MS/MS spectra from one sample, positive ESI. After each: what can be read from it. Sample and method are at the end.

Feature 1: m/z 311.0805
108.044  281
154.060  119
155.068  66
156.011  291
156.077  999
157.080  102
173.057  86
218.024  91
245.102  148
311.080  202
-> Likely Sulfadimethoxine, COc1cc(NS(=O)(=O)c2ccc(N)cc2)nc(OC)n1 (C12H14N4O4S, [M+H]+). Estimated probability 0.79. It comes off at 3.8 min.
Peaks:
108.044 C6H6NO+
154.060 C6H8N3O2+ (*Nc1cc(OC)nc(OC)n1)
156.011 C6H6NO2S+ (*S(=O)(=O)c1ccc(N)cc1)
156.077 C6H10N3O2+ (*Nc1cc(OC)nc(OC)n1)
218.024 C6H8N3O4S+ (*S(=O)(=O)Nc1cc(OC)nc(OC)n1)
245.102 C12H13N4O2+ loss of H2O2S
311.080 C12H15N4O4S+ (precursor)
Chance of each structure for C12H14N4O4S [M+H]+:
Sulfadimethoxine, COc1cc(NS(=O)(=O)c2ccc(N)cc2)nc(OC)n1: 79%
sulphamoprine, COc1cc(OC)nc(NS(=O)(=O)c2ccc(N)cc2)n1: 9%
Sulfadoxine, COc1ncnc(NS(=O)(=O)c2ccc(N)cc2)c1OC: 5%
not listed: 7%

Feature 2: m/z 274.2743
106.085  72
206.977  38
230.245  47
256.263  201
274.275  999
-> C16H36NO2+; most likely C16H35NO2 as [M+H]+. No structure assigned. Estimated probability 0.83. It comes off at 5.3 min.
Peaks:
106.085 C4H12NO2+ loss of C12H24
256.263 C16H34NO+ loss of H2O
274.275 C16H36NO2+ (precursor)
Chance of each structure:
Palmitic acid, CCCCCCCCCCCCCCCC(=O)O as [M+NH4]+: 11%
Lauryldiethanolamine, CCCCCCCCCCCCN(CCO)CCO as [M+H]+: 6%
not listed: 83%

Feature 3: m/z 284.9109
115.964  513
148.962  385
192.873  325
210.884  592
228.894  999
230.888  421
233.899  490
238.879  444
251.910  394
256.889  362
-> Likely inorganic or metal-containing ion. Estimated probability 0.80. It comes off at 11.1 min.

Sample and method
Species: Homo sapiens
Instrument: impact
Sample metadata: material: feces; clinical group: Crohn's disease; treatment: surgery (ileocolonic resection or colectomy)
Title: SEED Grants - IBD Fecal
